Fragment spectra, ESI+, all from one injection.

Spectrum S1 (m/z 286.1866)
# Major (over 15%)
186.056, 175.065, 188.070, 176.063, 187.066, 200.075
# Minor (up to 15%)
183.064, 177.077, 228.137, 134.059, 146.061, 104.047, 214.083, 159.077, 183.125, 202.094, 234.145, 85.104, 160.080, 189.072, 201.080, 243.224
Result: Reads as calcium adduct ion (CaC17H28N+). This scan alone may not settle the call. Elutes at 359 s.

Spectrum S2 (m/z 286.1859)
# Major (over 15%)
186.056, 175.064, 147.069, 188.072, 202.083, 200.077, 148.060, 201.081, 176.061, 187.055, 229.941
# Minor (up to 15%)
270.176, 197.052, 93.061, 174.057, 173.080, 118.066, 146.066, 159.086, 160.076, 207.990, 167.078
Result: Reads as calcium adduct ion (CaC17H28N+). This scan alone may not settle the call. Elutes at 357 s.

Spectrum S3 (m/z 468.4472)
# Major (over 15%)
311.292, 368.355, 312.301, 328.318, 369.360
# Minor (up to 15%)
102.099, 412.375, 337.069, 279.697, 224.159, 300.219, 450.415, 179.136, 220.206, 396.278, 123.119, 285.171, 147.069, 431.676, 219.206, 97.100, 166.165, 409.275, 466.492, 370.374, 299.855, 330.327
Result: Tentatively CCCCCCCCCCCCCCCCCC(=O)OCCN1C(C)(C)CC(O)CC1(C)C or a related isomer (C29H57NO3, [M+H]+). This scan alone may not settle the call. Elutes at 369 s.
Chance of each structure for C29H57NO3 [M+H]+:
CCCCCCCCCCCCCCCCCC(=O)OCCN1C(C)(C)CC(O)CC1(C)C (53%)
something else (47%)
Fragment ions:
97.100 = C7H13+
220.206 = C15H26N+
311.292 = C20H39O2+ loss of C9H19NO
328.318 = C20H42NO2+ loss of C9H16O
368.355 = C23H46NO2+ loss of C6H12O
412.375 = C25H50NO3+ loss of C4H8

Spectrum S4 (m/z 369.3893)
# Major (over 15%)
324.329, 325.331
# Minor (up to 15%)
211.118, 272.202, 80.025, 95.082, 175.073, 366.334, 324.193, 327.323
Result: Best ion formula, uncertain: C23H49N2O+. This scan alone may not settle the call. Elutes at 357 s.
Chance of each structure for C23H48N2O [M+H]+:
Stearamidopropyl dimethylamine, CCCCCCCCCCCCCCCCCC(=O)NCCCN(C)C (43%)
something else (57%)
Fragment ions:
324.329 = C21H42NO+ loss of C2H7N

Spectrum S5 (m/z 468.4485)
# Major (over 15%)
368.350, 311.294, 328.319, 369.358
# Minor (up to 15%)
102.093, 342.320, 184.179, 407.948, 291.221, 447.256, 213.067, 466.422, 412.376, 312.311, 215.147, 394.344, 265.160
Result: Tentatively CCCCCCCCCCCCCCCCCC(=O)OCCN1C(C)(C)CC(O)CC1(C)C or a related isomer (C29H57NO3, [M+H]+). Elutes at 359 s.
Chance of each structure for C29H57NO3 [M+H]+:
CCCCCCCCCCCCCCCCCC(=O)OCCN1C(C)(C)CC(O)CC1(C)C (66%)
something else (34%)
Fragment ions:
102.093 = C5H12NO+
311.294 = C20H39O2+ loss of C9H19NO
328.319 = C20H42NO2+ loss of C9H16O
368.350 = C23H46NO2+ loss of C6H12O
412.376 = C25H50NO3+ loss of C4H8

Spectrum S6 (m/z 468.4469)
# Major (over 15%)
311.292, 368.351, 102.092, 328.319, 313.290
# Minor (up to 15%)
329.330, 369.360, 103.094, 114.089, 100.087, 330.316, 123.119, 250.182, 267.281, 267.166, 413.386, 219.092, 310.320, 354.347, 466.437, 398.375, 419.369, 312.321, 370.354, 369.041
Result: Tentatively CCCCCCCCCCCCCCCCCC(=O)OCCN1C(C)(C)CC(O)CC1(C)C or a related isomer (C29H57NO3, [M+H]+). Elutes at 361 s.
Chance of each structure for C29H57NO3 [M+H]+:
CCCCCCCCCCCCCCCCCC(=O)OCCN1C(C)(C)CC(O)CC1(C)C (67%)
something else (33%)
Fragment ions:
102.092 = C5H12NO+
114.089 = C6H12NO+
311.292 = C20H39O2+ loss of C9H19NO
328.319 = C20H42NO2+ loss of C9H16O
368.351 = C23H46NO2+ loss of C6H12O

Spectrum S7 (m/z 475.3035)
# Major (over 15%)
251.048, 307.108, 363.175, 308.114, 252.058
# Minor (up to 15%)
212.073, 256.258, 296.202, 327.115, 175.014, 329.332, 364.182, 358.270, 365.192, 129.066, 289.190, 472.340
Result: C28H44O4P+; most likely C28H43O4P as [M+H]+. No structure assigned. Elutes at 358 s.
Chance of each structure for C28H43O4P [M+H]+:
bis(2,4-ditert-butylphenyl) hydrogen phosphate, CC(C)(C)c1ccc(OP(=O)(O)Oc2ccc(C(C)(C)C)cc2C(C)(C)C)c(C(C)(C)C)c1 (30%)
bis(2,6-ditert-butylphenyl) hydrogen phosphate, CC(C)(C)c1cccc(C(C)(C)C)c1OP(=O)(O)Oc1c(C(C)(C)C)cccc1C(C)(C)C (7%)
CC(C)(C)CC(C)(C)c1ccc(OP(=O)(O)Oc2ccc(C(C)(C)CC(C)(C)C)cc2)cc1 (4%)
bis(3,5-ditert-butylphenyl) hydrogen phosphate, CC(C)(C)c1cc(OP(=O)(O)Oc2cc(C(C)(C)C)cc(C(C)(C)C)c2)cc(C(C)(C)C)c1 (3%)
something else (56%)
Fragment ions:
175.014 = C6H8O4P+
289.190 = C15H30O3P+ loss of C13H14O
307.108 = C16H20O4P+ loss of C12H24
363.175 = C20H28O4P+ loss of C8H16

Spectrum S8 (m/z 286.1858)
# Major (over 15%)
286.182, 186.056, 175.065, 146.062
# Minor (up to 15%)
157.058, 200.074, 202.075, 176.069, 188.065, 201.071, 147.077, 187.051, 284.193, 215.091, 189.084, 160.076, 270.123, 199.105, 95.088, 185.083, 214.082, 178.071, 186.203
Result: Reads as calcium adduct ion (CaC15H29NNa+). Elutes at 369 s.

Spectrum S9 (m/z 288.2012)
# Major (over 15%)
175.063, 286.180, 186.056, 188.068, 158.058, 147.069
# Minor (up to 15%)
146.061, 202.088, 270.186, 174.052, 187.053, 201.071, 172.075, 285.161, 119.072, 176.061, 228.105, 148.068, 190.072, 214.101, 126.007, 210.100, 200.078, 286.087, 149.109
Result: Reads as calcium adduct ion (CaC17H30N+). Elutes at 361 s.

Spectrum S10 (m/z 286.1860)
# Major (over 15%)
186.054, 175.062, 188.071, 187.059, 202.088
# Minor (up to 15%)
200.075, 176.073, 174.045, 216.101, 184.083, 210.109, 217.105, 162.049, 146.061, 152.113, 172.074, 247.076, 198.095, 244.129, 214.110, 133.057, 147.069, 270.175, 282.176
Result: Reads as calcium adduct ion (CaC17H28N+). Elutes at 349 s.

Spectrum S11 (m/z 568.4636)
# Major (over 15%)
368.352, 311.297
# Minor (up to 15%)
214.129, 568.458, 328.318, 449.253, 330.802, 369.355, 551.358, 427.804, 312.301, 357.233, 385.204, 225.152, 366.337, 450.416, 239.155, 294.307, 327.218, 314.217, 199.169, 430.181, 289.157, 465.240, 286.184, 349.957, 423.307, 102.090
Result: C33H62NO6+; most likely C33H61NO6 as [M+H]+. No structure assigned. This scan alone may not settle the call. Elutes at 362 s.
Chance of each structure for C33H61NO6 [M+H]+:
CCCCCCCCCCCCCCCCCC(=O)OCCN1C(C)(C)CC(OC(=O)CCC(=O)O)CC1(C)C (in silico) (15%)
something else (85%)
Fragment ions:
102.090 = C5H12NO+
199.169 = C12H23O2+
311.297 = C20H39O2+
327.218 = C18H31O5+
328.318 = C20H42NO2+
366.337 = C23H44NO2+
368.352 = C23H46NO2+
423.307 = C25H43O5+ loss of C8H19NO
568.458 = precursor

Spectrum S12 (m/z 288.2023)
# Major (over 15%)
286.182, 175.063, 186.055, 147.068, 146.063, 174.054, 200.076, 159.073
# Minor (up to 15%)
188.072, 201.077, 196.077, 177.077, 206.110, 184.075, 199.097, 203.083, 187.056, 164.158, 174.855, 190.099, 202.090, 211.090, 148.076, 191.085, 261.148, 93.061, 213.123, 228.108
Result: Reads as magnesium adduct ion (MgC14H29N2ONa+). Elutes at 347 s.

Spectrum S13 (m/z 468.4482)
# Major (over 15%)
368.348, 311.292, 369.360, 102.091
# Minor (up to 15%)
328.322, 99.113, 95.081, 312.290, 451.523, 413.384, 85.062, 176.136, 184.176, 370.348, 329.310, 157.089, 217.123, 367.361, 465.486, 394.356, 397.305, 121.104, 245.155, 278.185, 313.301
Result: Tentatively CCCCCCCCCCCCCCCCCC(=O)OCCN1C(C)(C)CC(O)CC1(C)C or a related isomer (C29H57NO3, [M+H]+). Class: Fatty Acyls. Elutes at 367 s.
Chance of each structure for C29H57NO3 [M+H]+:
CCCCCCCCCCCCCCCCCC(=O)OCCN1C(C)(C)CC(O)CC1(C)C (59%)
something else (41%)
Fragment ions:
102.091 = C5H12NO+
311.292 = C20H39O2+ loss of C9H19NO
312.290 = C19H38NO2+ loss of C10H20O
328.322 = C20H42NO2+ loss of C9H16O
367.361 = C24H47O2+ loss of C5H11NO
368.348 = C23H46NO2+ loss of C6H12O
370.348 = C26H44N+ loss of C3H14O3

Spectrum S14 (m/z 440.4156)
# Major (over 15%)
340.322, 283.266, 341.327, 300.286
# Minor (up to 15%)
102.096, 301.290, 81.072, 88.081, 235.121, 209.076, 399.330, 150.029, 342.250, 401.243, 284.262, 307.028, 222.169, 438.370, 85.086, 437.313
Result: Best ion formula, uncertain: C27H54NO3+. This scan alone may not settle the call. Elutes at 351 s.
Chance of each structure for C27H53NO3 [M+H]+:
CCCCCCCCCCCCCCCC(=O)OCCN1C(C)(C)CC(O)CC1(C)C (in silico) (16%)
something else (84%)
Fragment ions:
81.072 = C6H9+
283.266 = C18H35O2+ loss of C9H19NO
340.322 = C21H42NO2+ loss of C6H12O

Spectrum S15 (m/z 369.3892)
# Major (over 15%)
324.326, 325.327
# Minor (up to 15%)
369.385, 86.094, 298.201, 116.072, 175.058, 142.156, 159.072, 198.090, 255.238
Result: Tentatively Stearamidopropyl dimethylamine, CCCCCCCCCCCCCCCCCC(=O)NCCCN(C)C or a related isomer (C23H48N2O, [M+H]+). Elutes at 349 s.
Chance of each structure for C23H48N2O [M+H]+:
Stearamidopropyl dimethylamine, CCCCCCCCCCCCCCCCCC(=O)NCCCN(C)C (66%)
N-[3-(dimethylamino)propyl]-16-methylheptadecanamide, CC(C)CCCCCCCCCCCCCCC(=O)NCCCN(C)C (5%)
something else (29%)
Fragment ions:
324.326 = C21H42NO+ loss of C2H7N
369.385 = precursor

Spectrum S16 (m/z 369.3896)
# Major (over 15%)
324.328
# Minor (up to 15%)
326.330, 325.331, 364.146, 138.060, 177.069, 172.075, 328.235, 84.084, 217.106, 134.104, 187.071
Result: Best ion formula, uncertain: C23H49N2O+. Elutes at 355 s.
Chance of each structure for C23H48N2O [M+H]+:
Stearamidopropyl dimethylamine, CCCCCCCCCCCCCCCCCC(=O)NCCCN(C)C (30%)
N-[3-(dimethylamino)propyl]-16-methylheptadecanamide, CC(C)CCCCCCCCCCCCCCC(=O)NCCCN(C)C (16%)
N-[1-(dimethylamino)propan-2-yl]octadecanamide, CCCCCCCCCCCCCCCCCC(=O)NC(C)CN(C)C (3%)
something else (51%)
Fragment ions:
324.328 = C21H42NO+ loss of C2H7N

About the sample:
Source: Pseudomonas aeruginosa
Instrument: microTOF LC
Preparation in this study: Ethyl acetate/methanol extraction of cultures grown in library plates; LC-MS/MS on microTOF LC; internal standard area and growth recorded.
Extract: ethyl acetate/methanol
Strain: PA14
Genotype: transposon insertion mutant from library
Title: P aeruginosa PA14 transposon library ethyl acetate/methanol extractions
